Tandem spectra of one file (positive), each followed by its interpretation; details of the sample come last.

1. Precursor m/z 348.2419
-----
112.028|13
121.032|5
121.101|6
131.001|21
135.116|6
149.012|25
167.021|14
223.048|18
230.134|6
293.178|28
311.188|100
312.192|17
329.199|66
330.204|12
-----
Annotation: Fragments with one fitting formula: 135.116 C10H15+, 121.101 C9H13+. No confident formula. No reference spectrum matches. RT = 445 s

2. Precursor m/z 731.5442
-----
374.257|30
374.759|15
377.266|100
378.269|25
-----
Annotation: Probably MG 18:2, C21H38O4, as [2M+Na]+. Another ion of the same compound would help confirm this. Confidence 0.83. RT = 461 s

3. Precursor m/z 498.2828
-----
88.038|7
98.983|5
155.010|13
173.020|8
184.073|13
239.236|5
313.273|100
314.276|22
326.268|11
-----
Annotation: Probably LPS 16:0, C22H44NO9P, as [M+H]+. Confidence 0.76. RT = 381 s.
Peak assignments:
  88.038 C3H6NO2+
  98.983 H4O4P+
  155.010 C3H8O5P+
  173.020 C3H10O6P+
  184.073 C5H15NO4P+
  239.236 C16H31O+
  313.273 C19H37O3+
  326.268 C19H36NO3+

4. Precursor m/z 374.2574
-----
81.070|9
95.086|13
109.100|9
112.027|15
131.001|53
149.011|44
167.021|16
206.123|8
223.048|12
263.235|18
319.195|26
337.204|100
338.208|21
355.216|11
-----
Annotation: Fragments with one fitting formula: 109.100 C8H13+, 95.086 C7H11+. No confident formula. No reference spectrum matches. RT = 453 s

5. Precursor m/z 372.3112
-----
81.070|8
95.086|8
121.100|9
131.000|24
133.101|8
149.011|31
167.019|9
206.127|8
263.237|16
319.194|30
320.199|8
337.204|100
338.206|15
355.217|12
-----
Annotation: Composition C21H42NO4+; not identified further. Much of the strong signal is not assigned to this ion. RT = 461 s

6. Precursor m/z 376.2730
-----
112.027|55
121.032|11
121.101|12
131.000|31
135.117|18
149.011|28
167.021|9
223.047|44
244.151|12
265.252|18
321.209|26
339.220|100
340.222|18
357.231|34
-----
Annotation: Fragments with one fitting formula: 135.117 C10H15+, 121.101 C9H13+. No confident formula. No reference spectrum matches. RT = 481 s

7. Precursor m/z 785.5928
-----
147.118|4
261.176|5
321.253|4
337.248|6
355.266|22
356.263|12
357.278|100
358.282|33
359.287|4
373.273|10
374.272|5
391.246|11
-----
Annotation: Composition C48H81O8+; not identified further. This scan alone may not settle the call. Confidence 0.97. RT = 361 s.
Peak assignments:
  357.278 C24H37O2+
  373.273 C24H37O3+
  391.246 C23H35O5+
Ranked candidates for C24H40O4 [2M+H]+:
  0.30 Deoxycholic acid, CC(CCC(=O)O)C1CCC2C3CCC4CC(O)CCC4(C)C3CC(O)C12C
  0.70 other

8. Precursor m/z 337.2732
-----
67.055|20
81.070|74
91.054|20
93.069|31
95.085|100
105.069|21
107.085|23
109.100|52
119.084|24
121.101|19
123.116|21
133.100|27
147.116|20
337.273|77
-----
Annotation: Tentatively the lipid MG 18:2 (C21H38O4, [M+H-H2O]+). Confidence 0.58. RT = 458 s.
Peak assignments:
  81.070 C6H9+
  91.054 C7H7+
  93.069 C7H9+
  95.085 C7H11+
  105.069 C8H9+
  107.085 C8H11+
  109.100 C8H13+
  119.084 C9H11+
  121.101 C9H13+
  123.116 C9H15+
  133.100 C10H13+
  147.116 C11H15+
  337.273 C21H37O3+ precursor

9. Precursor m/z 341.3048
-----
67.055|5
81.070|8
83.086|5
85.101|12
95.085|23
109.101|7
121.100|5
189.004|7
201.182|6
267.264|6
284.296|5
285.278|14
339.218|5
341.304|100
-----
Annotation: Tentatively the lipid MG 18:0 (C21H42O4, [M+H-H2O]+). This scan alone may not settle the call. Confidence 0.69. RT = 511 s.
Peak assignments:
  67.055 C5H7+
  81.070 C6H9+
  83.086 C6H11+
  85.101 C6H13+
  95.085 C7H11+
  109.101 C8H13+
  121.100 C9H13+
  285.278 C18H37O2+
  341.304 C21H41O3+ precursor

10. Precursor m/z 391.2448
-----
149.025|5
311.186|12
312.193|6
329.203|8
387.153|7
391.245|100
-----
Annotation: Ion formula probably C21H36NaO5+. This scan alone may not settle the call. RT = 384 s

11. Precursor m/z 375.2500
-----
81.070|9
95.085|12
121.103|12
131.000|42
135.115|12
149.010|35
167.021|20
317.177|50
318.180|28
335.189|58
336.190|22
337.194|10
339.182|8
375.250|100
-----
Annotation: Fragments with one fitting formula: 135.115 C10H15+, 95.085 C7H11+. No confident formula. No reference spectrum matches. RT = 434 s

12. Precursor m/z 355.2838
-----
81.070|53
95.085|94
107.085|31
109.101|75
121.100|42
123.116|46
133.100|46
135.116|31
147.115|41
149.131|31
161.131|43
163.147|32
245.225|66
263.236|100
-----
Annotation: C21H39O4+; most likely C21H38O4 as [M+H]+. No structure assigned. Confidence 0.95. RT = 459 s.
Peak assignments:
  81.070 C6H9+
  95.085 C7H11+
  107.085 C8H11+
  109.101 C8H13+
  121.100 C9H13+
  123.116 C9H15+
  133.100 C10H13+
  135.116 C10H15+
  147.115 C11H15+
  149.131 C11H17+
  161.131 C12H17+
  163.147 C12H19+
  245.225 C18H29+
  263.236 C18H31O+

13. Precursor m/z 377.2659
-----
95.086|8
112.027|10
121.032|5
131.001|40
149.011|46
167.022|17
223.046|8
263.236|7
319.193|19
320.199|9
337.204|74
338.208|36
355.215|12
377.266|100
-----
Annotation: Composition C21H38NaO4+; not identified further. Another ion of the same compound would help confirm this. Much of the strong signal is not assigned to this ion. RT = 452 s

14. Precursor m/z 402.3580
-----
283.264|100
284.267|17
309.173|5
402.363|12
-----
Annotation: Ion formula probably C23H48NO4+. This scan alone may not settle the call. RT = 414 s

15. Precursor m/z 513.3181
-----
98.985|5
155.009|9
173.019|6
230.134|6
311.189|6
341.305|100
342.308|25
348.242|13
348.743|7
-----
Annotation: Probably LPG 18:0, C24H49O9P, as [M+H]+. Confidence 0.72. RT = 443 s.
Peak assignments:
  155.009 C3H8O5P+
  173.019 C3H10O6P+
  341.305 C21H41O3+

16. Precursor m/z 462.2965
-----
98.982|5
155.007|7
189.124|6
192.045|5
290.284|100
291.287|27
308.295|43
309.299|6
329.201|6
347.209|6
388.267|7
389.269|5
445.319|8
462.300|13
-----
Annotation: Probably LPE O-18:3, C23H44NO6P, as [M+H]+. Confidence 0.86. RT = 384 s.
Peak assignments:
  290.284 C20H36N+
  308.295 C20H38NO+
  462.300 C23H45NO6P+ precursor

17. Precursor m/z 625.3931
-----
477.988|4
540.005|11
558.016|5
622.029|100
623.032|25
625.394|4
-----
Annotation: Composition C32H58NaO10+; not identified further. Another ion of the same compound would help confirm this. Much of the strong signal is not assigned to this ion. RT = 404 s

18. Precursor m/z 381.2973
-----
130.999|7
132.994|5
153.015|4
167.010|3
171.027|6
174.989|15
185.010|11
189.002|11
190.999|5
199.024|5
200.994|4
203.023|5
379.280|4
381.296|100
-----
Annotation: Composition C21H42NaO4+; not identified further. Another ion of the same compound would help confirm this. RT = 511 s

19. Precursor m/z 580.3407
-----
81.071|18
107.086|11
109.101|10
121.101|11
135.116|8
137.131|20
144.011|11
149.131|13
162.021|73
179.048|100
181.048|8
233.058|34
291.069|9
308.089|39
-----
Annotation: [M+H]+ of C30H49N3O6S; a weak lead is CC(C)=CCCC(C)=CCCC(C)=CCCC(C)=CCSCC(NC(=O)CCC(N)C(=O)O)C(=O)NCC(=O)O or something close to it. Likely class: Carboxylic acids and derivatives. Confidence 0.64. RT = 383 s.
Peak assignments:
  107.086 C8H11+
  109.101 C8H13+
  121.101 C9H13+
  135.116 C10H15+
  137.131 C10H17+
  144.011 C5H6NO2S+
  149.131 C11H17+
  162.021 C5H8NO3S+
  181.048 C9H9O4+
Ranked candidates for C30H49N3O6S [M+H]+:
  0.64 CC(C)=CCCC(C)=CCCC(C)=CCCC(C)=CCSCC(NC(=O)CCC(N)C(=O)O)C(=O)NCC(=O)O
  0.09 CC(C)=CCCC(C)=CCCC(C)=CCCC(C)=CCNC(CCC(=O)NC(CS)C(=O)NCC(=O)O)C(=O)O
  0.27 other

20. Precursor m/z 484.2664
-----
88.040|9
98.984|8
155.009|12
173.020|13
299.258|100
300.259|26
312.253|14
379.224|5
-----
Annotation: Tentatively the lipid LPS 15:0 (C21H42NO9P, [M+H]+). Confidence 0.61. RT = 357 s.
Peak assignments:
  88.040 C3H6NO2+
  98.984 H4O4P+
  155.009 C3H8O5P+
  173.020 C3H10O6P+
  299.258 C18H35O3+
  312.253 C18H34NO3+
  379.224 C18H36O6P+

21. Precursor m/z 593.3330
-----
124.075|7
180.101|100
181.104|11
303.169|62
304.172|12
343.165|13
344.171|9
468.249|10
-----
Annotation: Tentatively Urobilinogen, CCC1=C(C)C(Cc2[nH]c(Cc3[nH]c(CC4NC(=O)C(C)=C4CC)c(C)c3CCC(=O)O)c(CCC(=O)O)c2C)NC1=O (C33H44N4O6, [M+H]+). Likely class: Tetrapyrroles and derivatives. Confidence 0.65. RT = 322 s.
Peak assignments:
  124.075 C7H10NO+
  180.101 C10H14NO2+
  303.169 C17H23N2O3+
Ranked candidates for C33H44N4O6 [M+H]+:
  0.65 Urobilinogen, CCC1=C(C)C(Cc2[nH]c(Cc3[nH]c(CC4NC(=O)C(C)=C4CC)c(C)c3CCC(=O)O)c(CCC(=O)O)c2C)NC1=O
  0.06 CCC1=C(C)C(Cc2[nH]c(Cc3[nH]c(CC4NC(=O)C(CC)=C4C)c(C)c3CCC(=O)O)c(CCC(=O)O)c2C)NC1=O
  0.29 other

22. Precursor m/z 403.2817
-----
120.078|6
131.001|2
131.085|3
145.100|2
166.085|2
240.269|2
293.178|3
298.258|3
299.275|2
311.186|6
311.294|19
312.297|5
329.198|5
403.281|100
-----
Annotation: Tentatively the lipid MG 20:3 (C23H40O4, [M+Na]+). Another ion of the same compound would help confirm this. Confidence 0.69. RT = 473 s.
Peak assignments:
  131.085 C10H11+
  145.100 C11H13+
  311.294 C20H39O2+
  403.281 C23H40NaO4+ precursor

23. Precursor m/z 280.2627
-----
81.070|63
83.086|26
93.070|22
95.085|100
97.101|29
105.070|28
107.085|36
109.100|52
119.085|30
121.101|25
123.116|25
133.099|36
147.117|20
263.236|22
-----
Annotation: Tentatively the lipid FA 18:2 amide (C18H33NO, [M+H]+). Confidence 0.65. RT = 449 s.
Peak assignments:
  81.070 C6H9+
  83.086 C6H11+
  93.070 C7H9+
  95.085 C7H11+
  97.101 C7H13+
  105.070 C8H9+
  107.085 C8H11+
  109.100 C8H13+
  119.085 C9H11+
  121.101 C9H13+
  123.116 C9H15+
  147.117 C11H15+
  263.236 C18H31O+

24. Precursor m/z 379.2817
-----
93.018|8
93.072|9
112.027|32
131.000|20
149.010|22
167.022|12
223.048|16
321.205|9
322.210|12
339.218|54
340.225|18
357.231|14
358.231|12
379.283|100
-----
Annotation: Composition C21H40NaO4+; not identified further. Another ion of the same compound would help confirm this. Much of the strong signal is not assigned to this ion. RT = 481 s

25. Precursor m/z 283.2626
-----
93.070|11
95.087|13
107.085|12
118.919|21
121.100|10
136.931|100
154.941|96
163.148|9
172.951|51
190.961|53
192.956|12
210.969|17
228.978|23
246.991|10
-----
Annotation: Ion formula probably C18H35O2+. This scan alone may not settle the call. Much of the strong signal is not assigned to this ion. RT = 423 s

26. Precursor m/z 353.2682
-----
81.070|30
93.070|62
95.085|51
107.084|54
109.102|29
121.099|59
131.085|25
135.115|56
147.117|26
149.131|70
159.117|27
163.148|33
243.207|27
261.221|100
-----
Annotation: Tentatively the lipid MG 18:3 (C21H36O4, [M+H]+). Confidence 0.57. RT = 434 s.
Peak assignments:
  81.070 C6H9+
  93.070 C7H9+
  95.085 C7H11+
  107.084 C8H11+
  131.085 C10H11+
  135.115 C10H15+
  149.131 C11H17+
  159.117 C12H15+
  163.148 C12H19+
  261.221 C18H29O+

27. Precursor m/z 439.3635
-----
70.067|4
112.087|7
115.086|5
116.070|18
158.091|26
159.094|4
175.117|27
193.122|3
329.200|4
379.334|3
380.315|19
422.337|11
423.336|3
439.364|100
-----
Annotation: Tentatively the lipid FA 18:1 amide of arginine (C24H46N4O3, [M+H]+). Confidence 0.50. RT = 391 s.
Peak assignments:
  112.087 C5H10N3+
  115.086 C5H11N2O+
  116.070 C5H10NO2+
  158.091 C6H12N3O2+
  175.117 C6H15N4O2+
  193.122 C12H17O2+
  380.315 C23H42NO3+
  422.337 C24H44N3O3+
  439.364 C24H47N4O3+ precursor

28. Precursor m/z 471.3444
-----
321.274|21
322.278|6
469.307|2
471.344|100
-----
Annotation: Ion formula probably C28H48NaO4+. This scan alone may not settle the call. Confidence 0.84. RT = 465 s.
Peak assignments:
  321.274 C19H38NaO2+
  471.344 C28H48NaO4+ precursor

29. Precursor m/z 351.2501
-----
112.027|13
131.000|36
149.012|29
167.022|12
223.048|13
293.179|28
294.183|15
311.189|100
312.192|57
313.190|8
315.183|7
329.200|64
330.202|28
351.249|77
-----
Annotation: Composition C19H36NaO4+; not identified further. Another ion of the same compound would help confirm this. Much of the strong signal is not assigned to this ion. RT = 444 s

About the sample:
Source: Mus musculus
Instrument: impact
Study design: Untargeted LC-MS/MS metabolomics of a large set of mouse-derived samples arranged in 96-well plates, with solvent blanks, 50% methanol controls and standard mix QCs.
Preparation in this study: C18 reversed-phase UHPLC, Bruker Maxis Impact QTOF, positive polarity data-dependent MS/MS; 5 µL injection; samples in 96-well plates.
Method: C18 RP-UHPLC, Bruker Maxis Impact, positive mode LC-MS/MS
